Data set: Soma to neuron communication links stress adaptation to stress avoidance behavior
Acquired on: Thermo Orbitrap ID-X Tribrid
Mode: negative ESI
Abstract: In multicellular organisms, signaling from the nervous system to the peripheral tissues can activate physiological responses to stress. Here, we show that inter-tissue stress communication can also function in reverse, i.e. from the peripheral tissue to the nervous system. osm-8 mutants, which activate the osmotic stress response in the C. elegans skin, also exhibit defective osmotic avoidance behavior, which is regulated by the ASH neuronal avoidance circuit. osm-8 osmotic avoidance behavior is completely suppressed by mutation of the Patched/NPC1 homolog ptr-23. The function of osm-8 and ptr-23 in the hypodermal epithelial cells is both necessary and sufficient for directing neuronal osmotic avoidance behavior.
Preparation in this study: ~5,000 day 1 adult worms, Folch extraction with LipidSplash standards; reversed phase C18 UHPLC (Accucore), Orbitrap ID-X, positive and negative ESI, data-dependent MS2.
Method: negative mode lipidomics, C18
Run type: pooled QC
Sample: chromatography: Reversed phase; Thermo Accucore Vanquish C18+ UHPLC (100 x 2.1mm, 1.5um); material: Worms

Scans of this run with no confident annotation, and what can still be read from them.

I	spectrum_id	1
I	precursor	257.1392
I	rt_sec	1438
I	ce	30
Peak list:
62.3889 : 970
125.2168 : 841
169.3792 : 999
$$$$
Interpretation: Ion formula probably C13H21O5-. This scan alone may not settle the call. The spectrum may be mixed.

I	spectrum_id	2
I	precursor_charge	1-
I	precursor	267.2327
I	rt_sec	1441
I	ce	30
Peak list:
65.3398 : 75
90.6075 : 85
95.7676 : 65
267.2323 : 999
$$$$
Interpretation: Ion formula probably C17H31O2-. This scan alone may not settle the call.

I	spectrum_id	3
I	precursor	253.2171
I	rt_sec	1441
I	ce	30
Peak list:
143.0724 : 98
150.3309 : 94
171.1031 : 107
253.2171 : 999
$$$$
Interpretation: Ion formula probably C16H29O2-. This scan alone may not settle the call.

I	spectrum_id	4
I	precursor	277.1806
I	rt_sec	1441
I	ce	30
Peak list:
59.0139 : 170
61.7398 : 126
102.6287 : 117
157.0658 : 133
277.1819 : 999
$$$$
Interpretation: The ion is C17H25O3-. This scan alone may not settle the call.

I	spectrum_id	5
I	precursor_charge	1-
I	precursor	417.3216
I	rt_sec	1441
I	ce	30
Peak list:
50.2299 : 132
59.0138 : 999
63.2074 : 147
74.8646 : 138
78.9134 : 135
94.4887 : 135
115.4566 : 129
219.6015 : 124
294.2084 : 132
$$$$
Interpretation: The ion is C23H45O6-. Some main peaks are unassigned, so the spectrum may be mixed.

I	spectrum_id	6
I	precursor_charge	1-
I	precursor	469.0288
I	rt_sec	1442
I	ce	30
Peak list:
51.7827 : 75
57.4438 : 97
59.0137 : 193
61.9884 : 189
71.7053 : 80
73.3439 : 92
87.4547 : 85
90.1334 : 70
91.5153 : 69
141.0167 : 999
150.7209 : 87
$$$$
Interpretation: Likely salt cluster ion: C12H18O12Na5-. This scan alone may not settle the call. Confidence 0.90.

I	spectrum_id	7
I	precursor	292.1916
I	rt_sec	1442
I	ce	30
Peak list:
59.0137 : 471 "C2H3O2-"
61.9882 : 999
63.0388 : 217
85.8792 : 178
136.0397 : 210 "C7H6NO2-"
193.1605 : 753 "C13H21O-"
248.2022 : 620 "C16H26NO-"
$$$$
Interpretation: Ion formula probably C17H26NO3-. Another ion of the same compound would help confirm this. Confidence 0.74. The spectrum may be mixed.

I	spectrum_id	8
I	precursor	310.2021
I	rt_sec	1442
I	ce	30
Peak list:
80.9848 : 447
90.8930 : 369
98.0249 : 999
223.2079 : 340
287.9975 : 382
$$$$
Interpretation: Ion formula probably C17H28NO4-.

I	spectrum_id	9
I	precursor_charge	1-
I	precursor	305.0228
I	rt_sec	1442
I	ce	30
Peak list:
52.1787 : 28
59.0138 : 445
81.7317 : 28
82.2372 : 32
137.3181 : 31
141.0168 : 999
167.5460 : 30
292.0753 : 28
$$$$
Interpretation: Likely salt cluster ion: C8H12O8Na3-. This scan alone may not settle the call. Confidence 0.95.

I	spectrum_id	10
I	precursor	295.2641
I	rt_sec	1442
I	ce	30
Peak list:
59.0137 : 143 "C2H3O2-"
70.0416 : 133
92.1174 : 96
167.8036 : 105
295.2650 : 999 "C19H35O2- (precursor)"
$$$$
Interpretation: Ion formula probably C19H35O2-. This scan alone may not settle the call. Confidence 0.82.
Structure candidates for C19H36O2 [M-H]-, most likely first: [(E)-heptadec-8-enyl] acetate, CCCCCCCCC=CCCCCCCCOC(C)=O: 5% | [(E)-heptadec-12-enyl] acetate, CCCCC=CCCCCCCCCCCCOC(C)=O: 4% | 11Z-Heptadecenyl acetate, CCCCCC=CCCCCCCCCCCOC(C)=O: 4% | not listed: 87%

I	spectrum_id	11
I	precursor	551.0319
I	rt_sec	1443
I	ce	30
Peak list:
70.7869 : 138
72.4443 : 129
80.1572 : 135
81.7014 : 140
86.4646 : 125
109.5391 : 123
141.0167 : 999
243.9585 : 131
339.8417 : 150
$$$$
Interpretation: Likely salt cluster ion: C14H21O14Na6-. This scan alone may not settle the call. Confidence 0.92.

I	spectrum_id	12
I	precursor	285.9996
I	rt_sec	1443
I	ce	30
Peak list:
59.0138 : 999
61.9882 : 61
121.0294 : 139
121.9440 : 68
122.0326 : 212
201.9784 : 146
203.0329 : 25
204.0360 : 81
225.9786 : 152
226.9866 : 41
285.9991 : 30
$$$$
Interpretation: Formula candidates: C6H10ClN3O6P-, score 0.10. Losses from the precursor: C2H4O2 to 225.9786.

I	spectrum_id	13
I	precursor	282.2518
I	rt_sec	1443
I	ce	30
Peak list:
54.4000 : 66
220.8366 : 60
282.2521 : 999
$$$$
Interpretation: Ion formula probably C18H33O2-. What was isolated is the M+1 isotope of that ion.

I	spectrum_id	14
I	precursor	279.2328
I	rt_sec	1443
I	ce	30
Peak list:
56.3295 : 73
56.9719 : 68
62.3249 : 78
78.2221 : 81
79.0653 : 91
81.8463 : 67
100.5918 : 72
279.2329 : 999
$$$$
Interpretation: The ion is C18H31O2-. This scan alone may not settle the call.

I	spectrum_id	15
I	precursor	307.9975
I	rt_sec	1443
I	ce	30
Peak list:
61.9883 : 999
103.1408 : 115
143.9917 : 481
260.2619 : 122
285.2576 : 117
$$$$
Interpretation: Likely salt cluster ion: C6H9NO9Na3-. Confidence 0.96.

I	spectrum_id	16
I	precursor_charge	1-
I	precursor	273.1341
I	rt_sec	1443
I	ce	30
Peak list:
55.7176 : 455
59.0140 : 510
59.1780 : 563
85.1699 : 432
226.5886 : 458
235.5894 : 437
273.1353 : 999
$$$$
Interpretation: Ion formula probably C13H21O6-. This scan alone may not settle the call. Some main peaks are unassigned, so the spectrum may be mixed.

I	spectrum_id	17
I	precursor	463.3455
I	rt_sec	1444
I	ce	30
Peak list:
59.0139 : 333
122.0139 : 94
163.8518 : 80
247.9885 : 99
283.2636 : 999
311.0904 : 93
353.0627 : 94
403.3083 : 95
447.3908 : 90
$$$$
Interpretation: Formula candidates: C25H51O5S-, score 0.32; C27H48N2O2P-, score 0.15. The spectrum may be mixed.

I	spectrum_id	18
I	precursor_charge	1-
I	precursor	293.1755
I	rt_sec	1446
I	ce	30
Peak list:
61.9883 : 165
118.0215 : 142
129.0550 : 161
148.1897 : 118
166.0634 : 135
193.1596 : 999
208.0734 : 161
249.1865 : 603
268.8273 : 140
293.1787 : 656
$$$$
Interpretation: Formula candidates: C17H25O4-, score 0.89. Assuming C17H25O4-: assigned ions: 249.1865 C16H25O2-, 193.1596 C13H21O-, 129.0550 C6H9O3-. Losses from the precursor: CO2 to 249.1865.

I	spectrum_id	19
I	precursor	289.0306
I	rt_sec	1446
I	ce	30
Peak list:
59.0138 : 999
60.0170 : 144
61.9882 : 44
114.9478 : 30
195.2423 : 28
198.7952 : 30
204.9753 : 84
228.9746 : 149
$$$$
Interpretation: Formula candidates: C9H9N2O9-, score 0.33. The spectrum may be mixed.
